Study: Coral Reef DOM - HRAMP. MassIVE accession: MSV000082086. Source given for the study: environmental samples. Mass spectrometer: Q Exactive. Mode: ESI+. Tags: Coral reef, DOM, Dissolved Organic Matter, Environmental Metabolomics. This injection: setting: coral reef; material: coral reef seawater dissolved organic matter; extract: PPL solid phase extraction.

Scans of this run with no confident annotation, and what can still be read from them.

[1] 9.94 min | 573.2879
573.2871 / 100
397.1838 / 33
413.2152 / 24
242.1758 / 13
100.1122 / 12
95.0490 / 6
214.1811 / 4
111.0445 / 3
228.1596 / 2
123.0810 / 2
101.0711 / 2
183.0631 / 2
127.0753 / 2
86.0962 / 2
By mass alone: 127.0753 C7H11O2+, 123.0810 C8H11O+, 111.0445 C6H7O2+, 101.0711 C4H9N2O+, 100.1122 C6H14N+, 95.0490 C6H7O+, 86.0962 C5H12N+.

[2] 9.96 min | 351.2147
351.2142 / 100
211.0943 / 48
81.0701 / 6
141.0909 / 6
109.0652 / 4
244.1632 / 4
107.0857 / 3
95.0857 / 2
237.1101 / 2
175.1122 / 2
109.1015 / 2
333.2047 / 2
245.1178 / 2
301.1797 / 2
By mass alone: 141.0909 C8H13O2+, 109.0652 C7H9O+, 107.0857 C8H11+, 95.0857 C7H11+, 81.0701 C6H9+.

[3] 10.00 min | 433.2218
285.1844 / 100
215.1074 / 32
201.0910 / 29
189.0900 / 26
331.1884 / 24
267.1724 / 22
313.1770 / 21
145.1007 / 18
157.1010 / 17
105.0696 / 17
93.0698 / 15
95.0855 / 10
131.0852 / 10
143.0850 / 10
By mass alone: 157.1010 C12H13+, 145.1007 C11H13+, 143.0850 C11H11+, 131.0852 C10H11+, 105.0696 C8H9+, 95.0855 C7H11+, 93.0698 C7H9+.

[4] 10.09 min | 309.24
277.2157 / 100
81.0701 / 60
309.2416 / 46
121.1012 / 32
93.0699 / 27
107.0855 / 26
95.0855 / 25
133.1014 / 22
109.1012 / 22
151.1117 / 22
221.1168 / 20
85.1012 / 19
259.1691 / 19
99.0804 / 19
By mass alone: 109.1012 C8H13+, 107.0855 C8H11+, 99.0804 C6H11O+, 95.0855 C7H11+, 93.0699 C7H9+, 85.1012 C6H13+, 81.0701 C6H9+.

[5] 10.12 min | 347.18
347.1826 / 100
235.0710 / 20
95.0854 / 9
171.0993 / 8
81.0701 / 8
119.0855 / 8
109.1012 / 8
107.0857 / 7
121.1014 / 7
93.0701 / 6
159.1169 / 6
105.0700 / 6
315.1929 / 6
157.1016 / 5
By mass alone: 159.1169 C12H15+, 157.1016 C12H13+, 121.1014 C9H13+, 119.0855 C9H11+, 109.1012 C8H13+, 107.0857 C8H11+, 105.0700 C8H9+, 95.0854 C7H11+, 93.0701 C7H9+, 81.0701 C6H9+.

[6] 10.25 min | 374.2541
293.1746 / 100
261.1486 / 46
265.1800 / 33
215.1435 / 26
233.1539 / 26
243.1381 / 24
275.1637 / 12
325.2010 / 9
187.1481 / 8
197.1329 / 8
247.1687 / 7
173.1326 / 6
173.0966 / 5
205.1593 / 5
By mass alone: 173.1326 C13H17+.

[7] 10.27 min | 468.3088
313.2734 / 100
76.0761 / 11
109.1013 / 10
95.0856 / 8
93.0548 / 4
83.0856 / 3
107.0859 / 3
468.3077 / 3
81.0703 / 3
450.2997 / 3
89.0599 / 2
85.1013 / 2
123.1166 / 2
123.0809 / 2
By mass alone: 109.1013 C8H13+, 95.0856 C7H11+, 76.0761 C3H10NO+.

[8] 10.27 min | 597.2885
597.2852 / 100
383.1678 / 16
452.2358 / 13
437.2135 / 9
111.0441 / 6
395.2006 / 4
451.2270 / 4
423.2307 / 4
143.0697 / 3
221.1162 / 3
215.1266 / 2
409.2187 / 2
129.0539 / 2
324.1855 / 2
By mass alone: 111.0441 C6H7O2+.

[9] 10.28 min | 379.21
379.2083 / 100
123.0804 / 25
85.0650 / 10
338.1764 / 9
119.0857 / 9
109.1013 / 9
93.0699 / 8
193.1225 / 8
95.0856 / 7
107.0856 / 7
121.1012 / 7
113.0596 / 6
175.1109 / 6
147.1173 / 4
By mass alone: 147.1173 C11H15+, 123.0804 C8H11O+, 121.1012 C9H13+, 119.0857 C9H11+, 113.0596 C6H9O2+, 109.1013 C8H13+, 107.0856 C8H11+, 95.0856 C7H11+, 93.0699 C7H9+, 85.0650 C5H9O+.

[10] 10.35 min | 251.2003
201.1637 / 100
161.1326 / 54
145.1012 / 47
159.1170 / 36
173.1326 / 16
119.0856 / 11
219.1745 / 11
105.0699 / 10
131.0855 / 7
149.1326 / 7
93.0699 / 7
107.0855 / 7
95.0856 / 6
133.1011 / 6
By mass alone: 161.1326 C12H17+, 149.1326 C11H17+, 133.1011 C10H13+, 119.0856 C9H11+, 107.0855 C8H11+, 105.0699 C8H9+, 95.0856 C7H11+, 93.0699 C7H9+.

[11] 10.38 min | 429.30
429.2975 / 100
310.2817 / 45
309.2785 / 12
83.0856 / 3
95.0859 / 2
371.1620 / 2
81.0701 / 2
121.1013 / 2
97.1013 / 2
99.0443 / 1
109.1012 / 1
By mass alone: 95.0859 C7H11+, 83.0856 C6H11+.

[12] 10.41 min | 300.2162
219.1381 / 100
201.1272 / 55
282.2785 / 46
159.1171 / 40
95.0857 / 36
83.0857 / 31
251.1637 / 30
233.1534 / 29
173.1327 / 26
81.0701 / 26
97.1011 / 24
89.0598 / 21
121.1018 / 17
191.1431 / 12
By mass alone: 121.1018 C9H13+, 97.1011 C7H13+, 95.0857 C7H11+, 89.0598 C4H9O2+, 83.0857 C6H11+, 81.0701 C6H9+. Often a marker: 89.0598 (polyethylene glycol unit); isomers are possible.

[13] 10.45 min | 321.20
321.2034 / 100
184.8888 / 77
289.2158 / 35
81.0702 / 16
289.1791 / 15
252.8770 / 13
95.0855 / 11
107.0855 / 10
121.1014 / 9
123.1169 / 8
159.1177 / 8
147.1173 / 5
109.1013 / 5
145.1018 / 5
By mass alone: 147.1173 C11H15+, 145.1018 C11H13+, 123.1169 C9H15+, 121.1014 C9H13+, 109.1013 C8H13+, 107.0855 C8H11+, 95.0855 C7H11+, 81.0702 C6H9+.

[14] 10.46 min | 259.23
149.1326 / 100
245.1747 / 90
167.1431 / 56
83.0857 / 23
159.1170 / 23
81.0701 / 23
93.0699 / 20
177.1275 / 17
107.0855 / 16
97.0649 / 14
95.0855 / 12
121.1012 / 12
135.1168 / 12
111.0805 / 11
No confident match or formula.

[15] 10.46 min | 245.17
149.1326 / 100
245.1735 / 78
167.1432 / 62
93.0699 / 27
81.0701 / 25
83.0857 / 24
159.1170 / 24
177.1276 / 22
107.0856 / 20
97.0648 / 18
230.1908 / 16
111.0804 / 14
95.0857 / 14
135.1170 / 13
By mass alone: 167.1432 C11H19O+, 111.0804 C7H11O+, 97.0648 C6H9O+, 95.0857 C7H11+, 83.0857 C6H11+, 81.0701 C6H9+.

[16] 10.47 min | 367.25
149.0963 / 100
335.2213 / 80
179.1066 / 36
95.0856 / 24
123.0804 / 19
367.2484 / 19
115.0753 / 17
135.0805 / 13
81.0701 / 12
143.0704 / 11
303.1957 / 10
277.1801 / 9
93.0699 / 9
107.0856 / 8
By mass alone: 149.0963 C10H13O+, 143.0704 C7H11O3+, 135.0805 C9H11O+, 123.0804 C8H11O+, 115.0753 C6H11O2+, 107.0856 C8H11+, 95.0856 C7H11+, 93.0699 C7H9+, 81.0701 C6H9+.

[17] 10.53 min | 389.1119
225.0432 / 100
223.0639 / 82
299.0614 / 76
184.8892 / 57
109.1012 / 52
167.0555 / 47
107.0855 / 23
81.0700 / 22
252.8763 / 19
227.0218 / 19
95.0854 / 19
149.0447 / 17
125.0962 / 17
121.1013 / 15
By mass alone: 149.0447 C5H9O5+, 125.0962 C8H13O+, 121.1013 C9H13+, 109.1012 C8H13+, 107.0855 C8H11+, 95.0854 C7H11+, 81.0700 C6H9+.

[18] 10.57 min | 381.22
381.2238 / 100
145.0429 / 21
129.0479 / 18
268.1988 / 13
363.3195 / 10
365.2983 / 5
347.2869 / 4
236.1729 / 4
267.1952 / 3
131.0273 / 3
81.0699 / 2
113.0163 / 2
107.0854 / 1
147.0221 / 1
By mass alone: 107.0854 C8H11+, 81.0699 C6H9+.

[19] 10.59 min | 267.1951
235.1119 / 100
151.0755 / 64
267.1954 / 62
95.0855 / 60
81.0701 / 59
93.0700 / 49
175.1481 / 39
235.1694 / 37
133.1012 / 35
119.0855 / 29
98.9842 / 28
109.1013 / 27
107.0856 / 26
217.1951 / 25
By mass alone: 133.1012 C10H13+, 119.0855 C9H11+, 109.1013 C8H13+, 107.0856 C8H11+, 95.0855 C7H11+, 93.0700 C7H9+, 81.0701 C6H9+.

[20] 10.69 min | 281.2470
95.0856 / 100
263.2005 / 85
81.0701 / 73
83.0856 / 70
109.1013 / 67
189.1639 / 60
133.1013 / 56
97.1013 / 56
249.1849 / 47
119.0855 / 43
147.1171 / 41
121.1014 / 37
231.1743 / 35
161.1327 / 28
By mass alone: 121.1014 C9H13+, 109.1013 C8H13+, 97.1013 C7H13+, 95.0856 C7H11+, 83.0856 C6H11+, 81.0701 C6H9+.

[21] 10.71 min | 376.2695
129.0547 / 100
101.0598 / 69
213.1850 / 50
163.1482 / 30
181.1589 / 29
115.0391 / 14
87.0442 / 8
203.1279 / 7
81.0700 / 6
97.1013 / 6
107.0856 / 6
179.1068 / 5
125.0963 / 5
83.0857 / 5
By mass alone: 163.1482 C12H19+, 129.0547 C6H9O3+, 125.0963 C8H13O+, 115.0391 C5H7O3+, 107.0856 C8H11+, 101.0598 C5H9O2+, 97.1013 C7H13+, 87.0442 C4H7O2+, 81.0700 C6H9+.

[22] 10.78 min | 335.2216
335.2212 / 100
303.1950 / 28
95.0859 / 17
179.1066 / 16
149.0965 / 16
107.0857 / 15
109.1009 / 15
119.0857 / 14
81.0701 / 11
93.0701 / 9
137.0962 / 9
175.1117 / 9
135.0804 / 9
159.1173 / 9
By mass alone: 159.1173 C12H15+, 149.0965 C10H13O+, 137.0962 C9H13O+, 135.0804 C9H11O+, 119.0857 C9H11+, 109.1009 C8H13+, 107.0857 C8H11+, 95.0859 C7H11+, 93.0701 C7H9+, 81.0701 C6H9+.

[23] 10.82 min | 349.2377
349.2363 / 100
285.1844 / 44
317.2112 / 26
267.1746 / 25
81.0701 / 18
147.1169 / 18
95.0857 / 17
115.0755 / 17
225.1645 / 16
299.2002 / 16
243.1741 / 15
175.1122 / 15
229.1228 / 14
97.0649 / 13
By mass alone: 147.1169 C11H15+, 115.0755 C6H11O2+, 97.0649 C6H9O+, 95.0857 C7H11+, 81.0701 C6H9+.

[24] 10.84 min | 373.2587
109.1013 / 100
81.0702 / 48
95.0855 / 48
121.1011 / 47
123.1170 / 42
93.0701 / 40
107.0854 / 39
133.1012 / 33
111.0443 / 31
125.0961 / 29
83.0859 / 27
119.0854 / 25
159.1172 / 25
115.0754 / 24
By mass alone: 159.1172 C12H15+, 133.1012 C10H13+, 125.0961 C8H13O+, 123.1170 C9H15+, 121.1011 C9H13+, 119.0854 C9H11+, 115.0754 C6H11O2+, 111.0443 C6H7O2+, 109.1013 C8H13+, 107.0854 C8H11+, 95.0855 C7H11+, 93.0701 C7H9+, 83.0859 C6H11+, 81.0702 C6H9+.

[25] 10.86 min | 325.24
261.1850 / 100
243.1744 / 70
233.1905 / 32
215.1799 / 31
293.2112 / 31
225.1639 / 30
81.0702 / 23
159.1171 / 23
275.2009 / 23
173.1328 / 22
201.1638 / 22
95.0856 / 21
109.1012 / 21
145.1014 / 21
By mass alone: 109.1012 C8H13+, 95.0856 C7H11+, 81.0702 C6H9+.

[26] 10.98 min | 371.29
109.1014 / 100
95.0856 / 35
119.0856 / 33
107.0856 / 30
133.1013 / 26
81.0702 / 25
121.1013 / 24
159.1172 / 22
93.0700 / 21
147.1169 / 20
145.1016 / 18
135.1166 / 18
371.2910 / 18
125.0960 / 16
Reads as siloxane background ion. A better scan would help confirm this.

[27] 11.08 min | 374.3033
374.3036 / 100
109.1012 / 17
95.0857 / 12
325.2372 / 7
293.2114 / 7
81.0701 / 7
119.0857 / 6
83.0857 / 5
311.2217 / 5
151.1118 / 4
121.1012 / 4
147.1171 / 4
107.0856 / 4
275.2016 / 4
By mass alone: 151.1118 C10H15O+, 147.1171 C11H15+, 121.1012 C9H13+, 119.0857 C9H11+, 109.1012 C8H13+, 107.0856 C8H11+, 95.0857 C7H11+, 83.0857 C6H11+, 81.0701 C6H9+.

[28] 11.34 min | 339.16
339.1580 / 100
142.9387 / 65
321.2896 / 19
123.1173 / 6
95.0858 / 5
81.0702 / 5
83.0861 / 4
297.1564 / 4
By mass alone: 123.1173 C9H15+, 95.0858 C7H11+, 83.0861 C6H11+, 81.0702 C6H9+.

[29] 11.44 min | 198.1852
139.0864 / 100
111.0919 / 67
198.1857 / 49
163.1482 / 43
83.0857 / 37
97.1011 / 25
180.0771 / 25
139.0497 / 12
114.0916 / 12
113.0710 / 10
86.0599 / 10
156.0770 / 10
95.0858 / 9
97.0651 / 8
By mass alone: 114.0916 C6H12NO+, 97.1011 C7H13+, 97.0651 C6H9O+, 95.0858 C7H11+, 86.0599 C4H8NO+, 83.0857 C6H11+.
